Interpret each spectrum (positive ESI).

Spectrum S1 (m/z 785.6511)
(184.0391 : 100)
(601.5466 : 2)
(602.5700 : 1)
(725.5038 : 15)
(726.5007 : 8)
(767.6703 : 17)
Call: Likely formula C45H89N2O6P ([M+H]+, ion C45H90N2O6P+). This scan alone may not settle the call. RT 1322 s.
Fragment ions: 184.0391: C11H6NO2+

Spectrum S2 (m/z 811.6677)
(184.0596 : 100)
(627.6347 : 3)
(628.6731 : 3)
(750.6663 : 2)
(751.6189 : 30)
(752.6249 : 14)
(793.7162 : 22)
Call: Tentative composition C47H92N2O6P+. RT 1352 s.

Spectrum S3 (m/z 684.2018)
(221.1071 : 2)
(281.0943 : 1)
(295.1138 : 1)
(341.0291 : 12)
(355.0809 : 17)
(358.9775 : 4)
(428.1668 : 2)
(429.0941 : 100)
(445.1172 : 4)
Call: Reads as siloxane background ion. This scan alone may not settle the call. RT 1311 s.

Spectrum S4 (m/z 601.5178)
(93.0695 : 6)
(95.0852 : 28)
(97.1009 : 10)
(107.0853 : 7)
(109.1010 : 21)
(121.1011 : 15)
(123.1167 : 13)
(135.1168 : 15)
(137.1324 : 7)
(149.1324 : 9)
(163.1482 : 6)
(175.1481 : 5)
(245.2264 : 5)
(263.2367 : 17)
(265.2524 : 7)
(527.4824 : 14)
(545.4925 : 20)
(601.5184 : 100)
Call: Tentative composition C39H69O4+. RT 1351 s.
Fragment ions: 601.5184: precursor; 545.4925: C36H65O3+ loss of C3H4O; 527.4824: C36H63O2+ loss of C3H6O2; 265.2524: C18H33O+; 263.2367: C18H31O+; 245.2264: C18H29+; 175.1481: C13H19+; 163.1482: C12H19+; 149.1324: C11H17+; 137.1324: C10H17+; 135.1168: C10H15+; 123.1167: C9H15+; 121.1011: C9H13+; 109.1010: C8H13+; 107.0853: C8H11+; 97.1009: C7H13+; 95.0852: C7H11+; 93.0695: C7H9+

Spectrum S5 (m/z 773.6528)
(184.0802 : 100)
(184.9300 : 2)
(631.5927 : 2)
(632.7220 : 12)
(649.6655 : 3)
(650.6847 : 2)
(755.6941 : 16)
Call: The ion is C44H90N2O6P+. This scan alone may not settle the call. RT 1353 s.

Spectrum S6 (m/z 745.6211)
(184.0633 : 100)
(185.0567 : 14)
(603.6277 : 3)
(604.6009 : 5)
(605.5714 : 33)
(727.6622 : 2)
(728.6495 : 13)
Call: Tentative composition C42H86N2O6P+. RT 1282 s.

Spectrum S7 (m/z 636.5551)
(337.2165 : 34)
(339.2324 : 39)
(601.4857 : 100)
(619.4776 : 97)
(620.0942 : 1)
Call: The ion is C39H74NO5+. This scan alone may not settle the call. Much of the strong signal is not assigned to this ion. RT 1348 s.

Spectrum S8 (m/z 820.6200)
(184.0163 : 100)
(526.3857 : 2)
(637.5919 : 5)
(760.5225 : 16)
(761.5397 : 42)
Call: A weak lead: PC O-40:6, C48H87NO7P, [M]+. RT 1293 s.
Fragment ions: 637.5919: C44H77O2+; 184.0163: C7H7NO3P+

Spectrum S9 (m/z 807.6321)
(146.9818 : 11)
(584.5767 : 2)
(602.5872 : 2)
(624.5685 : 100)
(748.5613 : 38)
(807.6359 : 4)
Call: A weak lead: SM 40:2;O2, C45H89N2O6P, [M+Na]+. RT 1338 s.
Fragment ions: 807.6359: precursor; 748.5613: C42H80NNaO6P+ loss of C3H9N; 146.9818: C2H5NaO4P+

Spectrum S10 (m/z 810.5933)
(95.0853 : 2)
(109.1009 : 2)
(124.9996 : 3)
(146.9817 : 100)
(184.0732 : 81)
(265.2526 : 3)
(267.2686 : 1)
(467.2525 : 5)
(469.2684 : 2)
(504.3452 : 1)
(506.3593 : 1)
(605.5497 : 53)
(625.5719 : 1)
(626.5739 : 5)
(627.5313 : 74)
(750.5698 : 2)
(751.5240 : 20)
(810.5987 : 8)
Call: Tentative composition C44H86NNaO8P+. This scan alone may not settle the call. RT 1326 s.
Fragment ions: 810.5987: precursor; 751.5240: C41H77NaO8P+ loss of C3H9N; 627.5313: C39H72NaO4+; 467.2525: C23H41NaO6P+; 146.9817: C2H5NaO4P+

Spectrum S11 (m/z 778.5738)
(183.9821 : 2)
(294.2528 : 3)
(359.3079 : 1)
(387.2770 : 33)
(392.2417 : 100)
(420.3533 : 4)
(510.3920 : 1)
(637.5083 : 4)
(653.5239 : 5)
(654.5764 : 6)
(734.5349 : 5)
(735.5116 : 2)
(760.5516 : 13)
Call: Tentative composition C45H81NO7P+. This scan alone may not settle the call. RT 1347 s.

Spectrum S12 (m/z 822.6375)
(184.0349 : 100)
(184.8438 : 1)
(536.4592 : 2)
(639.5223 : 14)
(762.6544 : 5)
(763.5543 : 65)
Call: Tentative composition C48H89NO7P+. This scan alone may not settle the call. RT 1307 s.

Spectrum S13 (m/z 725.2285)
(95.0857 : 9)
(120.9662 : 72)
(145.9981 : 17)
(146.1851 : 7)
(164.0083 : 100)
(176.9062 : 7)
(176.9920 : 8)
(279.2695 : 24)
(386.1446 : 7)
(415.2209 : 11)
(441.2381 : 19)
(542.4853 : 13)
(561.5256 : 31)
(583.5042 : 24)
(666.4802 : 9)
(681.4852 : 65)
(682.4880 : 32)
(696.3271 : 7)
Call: Tentative composition C33H41O18+. This scan alone may not settle the call. Much of the strong signal is not assigned to this ion. RT 1304 s.

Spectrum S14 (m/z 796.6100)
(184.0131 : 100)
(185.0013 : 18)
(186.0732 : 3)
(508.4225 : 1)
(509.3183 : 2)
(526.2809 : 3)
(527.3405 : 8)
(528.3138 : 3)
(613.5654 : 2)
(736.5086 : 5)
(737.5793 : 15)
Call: Tentative composition C46H85NO7P+. What was isolated is the M+2 isotope of that ion. RT 1297 s.

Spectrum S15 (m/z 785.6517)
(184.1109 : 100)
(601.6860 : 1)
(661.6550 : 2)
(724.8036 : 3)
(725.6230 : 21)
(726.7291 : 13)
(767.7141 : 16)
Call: Tentative composition C45H90N2O6P+. This scan alone may not settle the call. RT 1359 s.

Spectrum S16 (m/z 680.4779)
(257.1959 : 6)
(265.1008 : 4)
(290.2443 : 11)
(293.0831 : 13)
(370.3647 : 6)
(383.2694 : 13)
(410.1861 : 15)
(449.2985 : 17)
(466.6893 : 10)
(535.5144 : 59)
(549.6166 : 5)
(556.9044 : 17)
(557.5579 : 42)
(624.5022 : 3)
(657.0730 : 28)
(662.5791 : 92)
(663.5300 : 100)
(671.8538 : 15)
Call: Tentative composition C42H67NO4P+. This ion alone may not settle the call. Much of the strong signal is not assigned to this ion. RT 1274 s.

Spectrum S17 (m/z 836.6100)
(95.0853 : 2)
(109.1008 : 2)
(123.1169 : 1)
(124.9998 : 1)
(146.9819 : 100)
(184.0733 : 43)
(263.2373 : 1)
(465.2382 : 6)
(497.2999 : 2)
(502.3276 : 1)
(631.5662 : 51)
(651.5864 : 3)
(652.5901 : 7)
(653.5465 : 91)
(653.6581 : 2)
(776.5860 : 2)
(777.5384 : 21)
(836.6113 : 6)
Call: A weak lead: PC 38:2, C46H88NO8P, [M+Na]+. This ion alone may not settle the call. RT 1349 s.
Fragment ions: 836.6113: precursor; 777.5384: C43H79NaO8P+ loss of C3H9N; 465.2382: C23H39NaO6P+; 146.9819: C2H5NaO4P+

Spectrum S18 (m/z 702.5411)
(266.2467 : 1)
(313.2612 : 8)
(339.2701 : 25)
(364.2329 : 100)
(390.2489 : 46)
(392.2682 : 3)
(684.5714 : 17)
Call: Tentative composition C39H77NO7P+. This scan alone may not settle the call. RT 1309 s.

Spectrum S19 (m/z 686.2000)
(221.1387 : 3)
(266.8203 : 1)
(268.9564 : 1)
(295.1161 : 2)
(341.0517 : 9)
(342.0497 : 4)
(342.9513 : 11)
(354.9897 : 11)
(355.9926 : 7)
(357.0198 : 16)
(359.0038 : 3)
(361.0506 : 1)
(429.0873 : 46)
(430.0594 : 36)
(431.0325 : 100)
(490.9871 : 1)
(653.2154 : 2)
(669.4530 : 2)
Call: Reads as siloxane background ion. This scan alone may not settle the call. RT 1311 s.

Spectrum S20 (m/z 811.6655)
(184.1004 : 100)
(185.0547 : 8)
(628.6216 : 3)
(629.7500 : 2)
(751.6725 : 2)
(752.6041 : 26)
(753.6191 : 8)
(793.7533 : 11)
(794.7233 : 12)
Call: Likely the lipid SM 42:3;O2 (C47H91N2O6P, [M+H]+). This scan alone may not settle the call. RT 1332 s.
Fragment ions: 752.6041: C45H85O6P+•

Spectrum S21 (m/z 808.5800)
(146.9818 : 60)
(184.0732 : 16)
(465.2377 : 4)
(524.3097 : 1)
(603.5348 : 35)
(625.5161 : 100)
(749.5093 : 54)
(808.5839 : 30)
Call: Tentative composition C44H84NNaO8P+. Class: Glycerophospholipids. RT 1276 s.
Fragment ions: 808.5839: precursor; 749.5093: C41H75NaO8P+ loss of C3H9N; 146.9818: C2H5NaO4P+

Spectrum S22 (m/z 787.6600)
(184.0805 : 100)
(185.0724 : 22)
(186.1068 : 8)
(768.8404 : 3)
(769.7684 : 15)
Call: Tentative composition C45H90N2O6P+. What was isolated is the M+2 isotope of that ion. RT 1344 s.

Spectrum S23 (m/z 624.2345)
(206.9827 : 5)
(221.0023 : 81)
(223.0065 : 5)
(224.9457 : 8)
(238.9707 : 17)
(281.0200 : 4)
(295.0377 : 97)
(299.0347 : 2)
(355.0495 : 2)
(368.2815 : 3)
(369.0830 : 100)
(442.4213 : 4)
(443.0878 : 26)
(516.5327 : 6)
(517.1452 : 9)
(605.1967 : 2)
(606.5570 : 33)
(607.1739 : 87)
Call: Reads as siloxane background ion. This scan alone may not settle the call. RT 1334 s.

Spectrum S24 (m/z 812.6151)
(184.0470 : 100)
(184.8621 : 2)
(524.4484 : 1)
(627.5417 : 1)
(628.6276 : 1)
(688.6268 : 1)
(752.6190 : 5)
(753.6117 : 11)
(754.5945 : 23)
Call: The ion is C46H87NO8P+. This scan alone may not settle the call. Much of the strong signal is not assigned to this ion. RT 1317 s.

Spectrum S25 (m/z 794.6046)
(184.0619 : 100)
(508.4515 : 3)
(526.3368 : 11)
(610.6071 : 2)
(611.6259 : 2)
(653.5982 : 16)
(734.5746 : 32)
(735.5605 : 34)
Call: Tentative composition C46H85NO7P+. This scan alone may not settle the call. RT 1301 s.

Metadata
Organism or sample type: Homo sapiens
Acquired on: LTQ Velos ETD
Study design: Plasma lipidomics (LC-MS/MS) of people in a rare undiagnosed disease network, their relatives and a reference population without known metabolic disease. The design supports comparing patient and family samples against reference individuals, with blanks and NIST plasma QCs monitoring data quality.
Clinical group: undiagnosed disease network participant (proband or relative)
Method: LC-MS/MS lipidomics positive mode
Material: blood plasma
Title: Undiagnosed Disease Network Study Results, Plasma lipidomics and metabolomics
